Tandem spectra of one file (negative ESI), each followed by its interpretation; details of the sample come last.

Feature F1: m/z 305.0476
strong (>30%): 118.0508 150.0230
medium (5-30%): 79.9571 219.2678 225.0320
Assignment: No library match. Tentative formulas, best first: C7H17N2O7S2- 0.16.

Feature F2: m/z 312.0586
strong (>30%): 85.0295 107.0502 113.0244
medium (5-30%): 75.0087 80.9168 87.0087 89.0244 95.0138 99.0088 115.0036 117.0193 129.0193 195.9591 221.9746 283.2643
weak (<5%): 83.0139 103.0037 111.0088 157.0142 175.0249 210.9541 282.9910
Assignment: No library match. Tentative formulas, best first: C9H14NO11- 0.10. Low-mass fragments fit 115.0036 C4H3O4-, 113.0244 C5H5O3-, 99.0088 C4H3O3-, 95.0138 C5H3O2-, 89.0244 C3H5O3-, 87.0087 C3H3O3-, 85.0295 C4H5O2-, 75.0087 C2H3O3-. Often a marker: 113.0244 (hexuronic acid or hexose fragment); isomers are possible.

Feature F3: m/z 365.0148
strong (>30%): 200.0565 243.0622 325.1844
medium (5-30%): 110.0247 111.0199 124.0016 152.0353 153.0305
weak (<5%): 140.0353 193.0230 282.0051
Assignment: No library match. No formula scored well. Low-mass fragments fit 153.0305 C6H5N2O3-, 111.0199 C4H3N2O2-, 110.0247 C5H4NO2-.

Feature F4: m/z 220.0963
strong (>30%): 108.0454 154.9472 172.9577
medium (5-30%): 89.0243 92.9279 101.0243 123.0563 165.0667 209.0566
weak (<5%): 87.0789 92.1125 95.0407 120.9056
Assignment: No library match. No formula scored well. Low-mass fragments fit 101.0243 C4H5O3-, 89.0243 C3H5O3-. Often a marker: 89.0243 (lactate); isomers are possible.

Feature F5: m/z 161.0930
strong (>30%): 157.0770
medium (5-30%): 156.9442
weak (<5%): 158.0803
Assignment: Tentative composition C6H13N2O3-. Much of the strong signal is not assigned to this ion.

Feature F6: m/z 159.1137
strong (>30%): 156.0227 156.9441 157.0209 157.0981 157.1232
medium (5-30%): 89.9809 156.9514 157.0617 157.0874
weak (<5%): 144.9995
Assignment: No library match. No formula scored well.
